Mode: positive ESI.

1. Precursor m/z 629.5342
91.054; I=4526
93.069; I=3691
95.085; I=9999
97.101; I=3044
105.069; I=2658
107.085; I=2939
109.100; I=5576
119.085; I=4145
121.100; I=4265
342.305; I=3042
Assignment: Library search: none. Formula: undetermined. Fragments with one fitting formula: 121.100 C9H13+, 119.085 C9H11+, 109.100 C8H13+, 107.085 C8H11+, 105.069 C8H9+, 97.101 C7H13+, 95.085 C7H11+, 93.069 C7H9+, 91.054 C7H7+. Commonly read as 91.054 (benzyl or tropylium), though other structures fit. RT 49.3 min.

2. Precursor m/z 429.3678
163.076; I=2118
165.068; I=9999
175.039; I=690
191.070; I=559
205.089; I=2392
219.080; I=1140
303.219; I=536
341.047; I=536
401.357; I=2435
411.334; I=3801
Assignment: The ion is C29H49O2+. A better scan would help confirm this. RT 50.6 min.

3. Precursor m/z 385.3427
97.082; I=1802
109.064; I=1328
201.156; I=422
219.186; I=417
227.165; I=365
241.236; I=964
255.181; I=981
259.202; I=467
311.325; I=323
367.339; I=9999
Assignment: Ion formula probably C27H45O+. RT 49.3 min.

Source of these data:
Species: Mus musculus
Strain: C57BL/6J
Method: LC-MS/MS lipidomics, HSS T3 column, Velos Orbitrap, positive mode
Material: lung
Title: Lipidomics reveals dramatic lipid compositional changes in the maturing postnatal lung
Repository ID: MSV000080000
